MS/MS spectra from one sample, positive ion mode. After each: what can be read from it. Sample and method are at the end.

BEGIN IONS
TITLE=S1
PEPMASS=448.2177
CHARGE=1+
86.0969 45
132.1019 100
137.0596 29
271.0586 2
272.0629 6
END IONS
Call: Ion formula probably C20H34NO10+. (p = 0.66). Eluted at 1.9 min.
Annotated peaks: 86.0969: C5H12N+ | 132.1019: C6H14NO2+ | 137.0596: C8H9O2+

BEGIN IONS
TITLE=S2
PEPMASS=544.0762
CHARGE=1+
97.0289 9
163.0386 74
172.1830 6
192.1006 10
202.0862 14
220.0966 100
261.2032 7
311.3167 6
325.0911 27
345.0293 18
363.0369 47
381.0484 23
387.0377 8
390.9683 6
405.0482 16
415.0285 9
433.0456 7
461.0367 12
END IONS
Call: Low-mass fragments fit 97.0289 C5H5O2+. Candidate ion formulas, none certain: C21H22NO14S+, score 0.49. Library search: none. Eluted at 4.6 min.

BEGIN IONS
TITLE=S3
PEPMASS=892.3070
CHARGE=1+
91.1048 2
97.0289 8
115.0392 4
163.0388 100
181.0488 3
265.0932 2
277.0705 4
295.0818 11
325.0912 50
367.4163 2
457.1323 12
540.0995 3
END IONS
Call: Ion formula probably C38H54NO23+. (p = 0.55). Eluted at 3.9 min.
Annotated peaks: 97.0289: C5H5O2+ | 115.0392: C5H7O3+ | 163.0388: C9H7O3+ | 277.0705: C14H13O6+ | 295.0818: C14H15O7+ | 325.0912: C15H17O8+ | 457.1323: C20H25O12+

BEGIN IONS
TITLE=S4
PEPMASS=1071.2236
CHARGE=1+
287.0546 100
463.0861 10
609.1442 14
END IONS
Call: Ion C46H48NaO28+, likely [2M+Na]+ of C23H24O14; structure open. This ion alone may not settle the call. (p = 0.80). Eluted at 4.6 min.
Annotated peaks: 287.0546: C15H11O6+

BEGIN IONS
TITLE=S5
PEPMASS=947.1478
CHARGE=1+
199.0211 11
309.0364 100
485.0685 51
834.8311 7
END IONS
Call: Tentatively Kaempferol 3-glucuronide, O=C(O)C1OC(Oc2c(-c3ccc(O)cc3)oc3cc(O)cc(O)c3c2=O)C(O)C(O)C1O or a related isomer (C21H18O12, [2M+Na]+). This ion alone may not settle the call. (p = 0.55). Eluted at 4.6 min.
Annotated peaks: 199.0211: C6H8NaO6+ | 309.0364: C15H10NaO6+

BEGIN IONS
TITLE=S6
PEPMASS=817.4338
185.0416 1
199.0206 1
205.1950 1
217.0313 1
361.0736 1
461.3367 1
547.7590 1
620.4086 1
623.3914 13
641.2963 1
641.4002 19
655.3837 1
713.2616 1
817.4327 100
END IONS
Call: Likely Wedelin, CC1(C)CCC2(C(=O)OC3OC(CO)C(O)C(O)C3O)CCC3(C)C(=CCC4C5(C)CCC(OC6OC(C(=O)O)C(O)C(O)C6O)C(C)(C)C5CCC43C)C2C1 or a close isomer (C42H66O14, [M+Na]+). (p = 0.74). Eluted at 6.3 min.
Possible structures for C42H66O14 [M+Na]+ (probability): Wedelin, CC1(C)CCC2(C(=O)OC3OC(CO)C(O)C(O)C3O)CCC3(C)C(=CCC4C5(C)CCC(OC6OC(C(=O)O)C(O)C(O)C6O)C(C)(C)C5CCC43C)C2C1, p=7% | CC1CCC2(C(=O)OC3OC(CO)C(O)C(O)C3O)CCC3(C)C(=CCC4C5(C)CCC(OC6OC(C(=O)O)C(O)C(O)C6O)C(C)(C)C5CCC43C)C2C1C, p=4% | none of these, p=89%
Annotated peaks: 185.0416: C6H10NaO5+ | 199.0206: C6H8NaO6+ | 217.0313: C6H10NaO7+ | 361.0736: C12H18NaO11+ | 461.3367: C30H46NaO2+ | 641.4002: C36H58NaO8+ | 817.4327: C42H66NaO14+ (precursor)

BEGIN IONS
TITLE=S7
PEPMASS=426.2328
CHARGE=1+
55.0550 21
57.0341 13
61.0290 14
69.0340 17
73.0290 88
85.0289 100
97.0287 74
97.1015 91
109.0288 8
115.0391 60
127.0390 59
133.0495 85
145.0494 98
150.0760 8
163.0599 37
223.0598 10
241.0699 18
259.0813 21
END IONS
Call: Ion C18H36NO10+, likely [M+NH4]+ of C18H32O10; structure open. (p = 0.85). Eluted at 4.6 min.
Annotated peaks: 55.0550: C4H7+ | 57.0341: C3H5O+ | 61.0290: C2H5O2+ | 69.0340: C4H5O+ | 73.0290: C3H5O2+ | 85.0289: C4H5O2+ | 97.0287: C5H5O2+ | 97.1015: C7H13+ | 109.0288: C6H5O2+ | 115.0391: C5H7O3+ | 127.0390: C6H7O3+ | 133.0495: C5H9O4+ | 145.0494: C6H9O4+ | 150.0760: C5H12NO4+ | 163.0599: C6H11O5+ | 223.0598: C11H11O5+

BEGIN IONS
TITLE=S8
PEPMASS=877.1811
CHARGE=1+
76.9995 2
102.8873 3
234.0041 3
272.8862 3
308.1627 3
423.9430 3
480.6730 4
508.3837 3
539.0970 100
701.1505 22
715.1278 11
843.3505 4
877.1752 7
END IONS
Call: Ion formula probably C42H37O21+. (p = 0.76). Eluted at 4.3 min.
Annotated peaks: 539.0970: C30H19O10+ | 701.1505: C36H29O15+ | 715.1278: C36H27O16+ | 877.1752: C42H37O21+ (precursor)

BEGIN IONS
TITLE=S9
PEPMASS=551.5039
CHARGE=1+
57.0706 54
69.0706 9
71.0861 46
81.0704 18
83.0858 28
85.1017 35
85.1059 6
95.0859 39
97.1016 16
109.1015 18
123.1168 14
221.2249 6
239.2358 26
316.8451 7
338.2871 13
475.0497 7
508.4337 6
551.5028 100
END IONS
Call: Ion formula probably C35H67O4+. Eluted at 8.5 min.
Annotated peaks: 57.0706: C4H9+ | 69.0706: C5H9+ | 71.0861: C5H11+ | 81.0704: C6H9+ | 83.0858: C6H11+ | 85.1017: C6H13+ | 95.0859: C7H11+ | 97.1016: C7H13+ | 109.1015: C8H13+ | 123.1168: C9H15+ | 239.2358: C16H31O+ | 551.5028: C35H67O4+ (precursor)

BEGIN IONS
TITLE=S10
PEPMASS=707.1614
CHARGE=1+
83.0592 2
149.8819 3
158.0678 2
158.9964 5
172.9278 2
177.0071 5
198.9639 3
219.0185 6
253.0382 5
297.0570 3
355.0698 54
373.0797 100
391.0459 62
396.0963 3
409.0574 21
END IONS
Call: The ion is C35H31O16+. This scan alone may not settle the call. Eluted at 2.0 min.

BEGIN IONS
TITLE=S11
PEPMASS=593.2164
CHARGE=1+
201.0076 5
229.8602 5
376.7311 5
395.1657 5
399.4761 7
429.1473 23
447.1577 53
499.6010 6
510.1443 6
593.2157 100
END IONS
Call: Ion formula probably C22H38N2NaO15+. (p = 0.59). Eluted at 1.8 min.
Possible structures for C22H38N2O15 [M+Na]+ (probability): CC(=O)NC1C(OCC2OC(O)C(NC(C)=O)C(OC3OC(C)C(O)C(O)C3O)C2O)OC(CO)C(O)C1O, p=39% | CC(=O)NC1C(CO)OC(OC2C(CO)OC(O)C(NC(C)=O)C2OC2OC(C)C(O)C(O)C2O)C(O)C1O, p=6% | none of these, p=55%
Annotated peaks: 429.1473: C16H26N2NaO10+ | 447.1577: C16H28N2NaO11+ | 593.2157: C22H38N2NaO15+ (precursor)

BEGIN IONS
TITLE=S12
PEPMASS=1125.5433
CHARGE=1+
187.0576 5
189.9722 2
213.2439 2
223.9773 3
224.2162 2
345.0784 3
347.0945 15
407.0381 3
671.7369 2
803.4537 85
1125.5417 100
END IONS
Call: Tentatively Glycoside st-j, CC1OC(OC2C(CO)OC(OCC3OC(OC(=O)C45CCC(C)(C)CC4C4=CCC6C7(C)CCC(OC8OC(C(=O)O)C(O)C(O)C8O)C(C)(C)C7CCC6(C)C4(C)CC5)C(O)C(O)C3O)C(O)C2O)C(O)C(O)C1O or a related isomer (C54H86O23, [M+Na]+). (p = 0.52). Eluted at 5.6 min.
Annotated peaks: 187.0576: C6H12NaO5+ | 347.0945: C12H20NaO10+ | 1125.5417: C54H86NaO23+ (precursor)

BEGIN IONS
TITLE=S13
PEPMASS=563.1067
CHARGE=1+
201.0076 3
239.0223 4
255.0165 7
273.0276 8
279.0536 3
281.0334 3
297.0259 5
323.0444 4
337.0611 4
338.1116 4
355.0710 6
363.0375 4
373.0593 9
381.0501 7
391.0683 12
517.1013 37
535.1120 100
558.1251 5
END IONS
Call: Mass differences fit CO to 535.1120, CH2O2 to 517.1013. Candidate ion formulas, none certain: C22H27O15S+, score 0.56. If C22H27O15S+: fragment formulas: 535.1120 C21H27O14S+, 517.1013 C21H25O13S+, 391.0683 C15H19O10S+, 381.0501 C13H17O11S+, 355.0710 C8H19O15+, 337.0611 C8H17O14+, 297.0259 C9H13O9S+, 273.0276 C7H13O9S+, 255.0165 C7H11O8S+. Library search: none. Eluted at 4.5 min.

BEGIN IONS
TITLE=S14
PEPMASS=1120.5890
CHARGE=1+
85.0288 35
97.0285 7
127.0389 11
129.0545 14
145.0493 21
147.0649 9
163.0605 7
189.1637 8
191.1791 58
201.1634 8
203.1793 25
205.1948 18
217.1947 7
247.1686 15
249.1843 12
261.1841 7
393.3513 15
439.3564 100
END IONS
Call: Tentatively CC1OC(OC2C(CO)OC(OC(=O)C34CCC(C)(C)CC3C3=CCC5C6(C)CCC(OC7OC(C(=O)O)C(O)C(O)C7OC7OC(CO)C(O)C(O)C7O)C(C)(C)C6CCC5(C)C3(C)CC4)C(O)C2O)C(O)C(O)C1O or a related isomer (C54H86O23, [M+NH4]+). (p = 0.53). Eluted at 5.6 min.
Possible structures for C54H86O23 [M+NH4]+ (probability): Cyaonoside A, CC1OC(OC2C(O)C(C(=O)O)OC(OC3CCC4(C)C(CCC5(C)C4CC=C4C6CC(C)(C)CCC6(C(=O)OC6OC(CO)C(O)C(O)C6O)CCC45C)C3(C)C)C2OC2OC(CO)C(O)C(O)C2O)C(O)C(O)C1O, p=21% | CC1OC(OC2C(OC3C(OC4CCC5(C)C(CCC6(C)C5CC=C5C7CC(C)(C)CCC7(C(=O)OC7OC(CO)C(O)C(O)C7O)CCC56C)C4(C)C)OC(C(=O)O)C(O)C3O)OC(CO)C(O)C2O)C(O)C(O)C1O, p=19% | CC1OC(OC2C(O)C(CO)OC(OC3C(OC4CCC5(C)C(CCC6(C)C5CC=C5C7CC(C)(C)CCC7(C(=O)OC7OC(CO)C(O)C(O)C7O)CCC56C)C4(C)C)OC(C(=O)O)C(O)C3O)C2O)C(O)C(O)C1O, p=9% | CC1OC(OC2C(CO)OC(OC(=O)C34CCC(C)(C)CC3C3=CCC5C6(C)CCC(OC7OC(C(=O)O)C(O)C(O)C7OC7OC(CO)C(O)C(O)C7O)C(C)(C)C6CCC5(C)C3(C)CC4)C(O)C2O)C(O)C(O)C1O, p=6% | none of these, p=45%
Annotated peaks: 85.0288: C4H5O2+ | 97.0285: C5H5O2+ | 127.0389: C6H7O3+ | 129.0545: C6H9O3+ | 145.0493: C6H9O4+ | 147.0649: C6H11O4+ | 163.0605: C6H11O5+ | 189.1637: C14H21+ | 191.1791: C14H23+ | 201.1634: C15H21+ | 203.1793: C15H23+ | 205.1948: C15H25+ | 217.1947: C16H25+ | 247.1686: C16H23O2+ | 249.1843: C16H25O2+ | 261.1841: C17H25O2+ | 393.3513: C29H45+ | 439.3564: C30H47O2+

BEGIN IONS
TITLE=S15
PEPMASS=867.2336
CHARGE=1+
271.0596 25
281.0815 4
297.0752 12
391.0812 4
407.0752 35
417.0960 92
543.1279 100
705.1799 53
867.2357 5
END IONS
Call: Ion C42H43O20+, likely [M+H]+ of C42H42O20; structure open. (p = 0.88). Eluted at 3.9 min.
Annotated peaks: 271.0596: C15H11O5+ | 281.0815: C17H13O4+ | 297.0752: C17H13O5+ | 407.0752: C22H15O8+ | 417.0960: C24H17O7+ | 543.1279: C30H23O10+ | 705.1799: C36H33O15+ | 867.2357: C42H43O20+ (precursor)

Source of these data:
Sample origin: Nematanthus
MS platform: Orbitrap Fusion
Sample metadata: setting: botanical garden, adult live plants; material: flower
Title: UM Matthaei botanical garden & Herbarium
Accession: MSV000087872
